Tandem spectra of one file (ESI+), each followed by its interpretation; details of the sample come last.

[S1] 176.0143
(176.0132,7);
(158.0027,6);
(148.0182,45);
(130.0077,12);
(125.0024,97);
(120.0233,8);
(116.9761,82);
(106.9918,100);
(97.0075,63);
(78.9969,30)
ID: Reads as calcium adduct ion (CaC8H8O2+). (p = 0.65). It comes off at 4.1 min.

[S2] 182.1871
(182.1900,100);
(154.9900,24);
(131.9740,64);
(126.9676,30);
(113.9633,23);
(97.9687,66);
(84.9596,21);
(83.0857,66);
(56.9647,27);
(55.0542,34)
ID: Ion formula C12H24N+; adduct and structure open. Much of the strong signal is not assigned to this ion. It comes off at 5.4 min.

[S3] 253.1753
(161.1325,100) (C12H17+ (C3H8O3 lost));
(133.1011,44) (C10H13+);
(121.0999,39);
(119.0858,57) (C9H11+);
(117.0691,42) (C9H9+);
(105.0696,69) (C8H9+);
(95.0154,32);
(93.0703,27) (C7H9+);
(91.0547,56) (C7H7+);
(81.0695,50) (C6H9+)
ID: Ion formula probably C15H25O3+. (p = 0.80). It comes off at 6.9 min.

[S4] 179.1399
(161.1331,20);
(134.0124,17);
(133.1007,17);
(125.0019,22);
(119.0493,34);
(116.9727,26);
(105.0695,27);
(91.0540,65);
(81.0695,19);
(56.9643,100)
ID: Ion formula probably C12H19O+. This ion alone may not settle the call. Much of the strong signal is not assigned to this ion. It comes off at 7.0 min.

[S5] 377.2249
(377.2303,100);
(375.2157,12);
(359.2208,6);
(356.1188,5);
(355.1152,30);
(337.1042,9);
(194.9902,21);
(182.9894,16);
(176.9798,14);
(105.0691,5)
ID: Ion formula probably C20H34NaO5+. This spectrum alone may not be enough to confirm it. It comes off at 7.4 min.

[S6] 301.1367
(301.1412,79) (C16H22NaO4+ precursor);
(259.1663,100);
(255.2109,73);
(199.1492,46);
(133.1009,41) (C10H13+);
(123.1161,47) (C9H15+);
(109.1020,66) (C8H13+);
(95.0853,64) (C7H11+);
(81.0701,72) (C6H9+);
(69.0695,83) (C5H9+)
ID: Ion formula C16H22NaO4+; adduct and structure open. Class: Benzene and substituted derivatives. This ion alone may not settle the call. (p = 0.95). It comes off at 9.4 min.

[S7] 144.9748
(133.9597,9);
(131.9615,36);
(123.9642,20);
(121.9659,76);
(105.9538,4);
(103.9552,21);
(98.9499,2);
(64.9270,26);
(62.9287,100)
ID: Likely inorganic or metal-containing ion. (p = 0.80). It comes off at 12.9 min.

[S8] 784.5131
(539.2872,11) (C25H47O10S+);
(524.4750,18);
(523.4713,54) (C33H63O4+);
(511.2563,8) (C23H43O10S+);
(314.2765,21);
(313.2732,100) (C19H37O3+);
(286.2453,21);
(285.2421,98) (C17H33O3+);
(239.2365,12) (C16H31O+);
(211.2054,11) (C14H27O+)
ID: Ion C39H78NO12S+, likely [M+NH4]+ of C39H74O12S; structure open. Class: Glycerolipids. A better scan would help confirm this. (p = 0.90). It comes off at 15.7 min.

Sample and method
Organism or sample type: Taonia atomaria
MS platform: LCMS q-TOF
Study design: Surface metabolome of the brown alga Taonia atomaria was compared between basal, median and apical thallus parts sampled at two sites. Surface extracts were made by a 5 s methanol dip and analysed by LC-QToF MS in positive mode.
Material: thallus surface
Extract: methanol surface dip (5 s)
Dataset: Taonia atomaria intrathallE project LCMS pos
Accession: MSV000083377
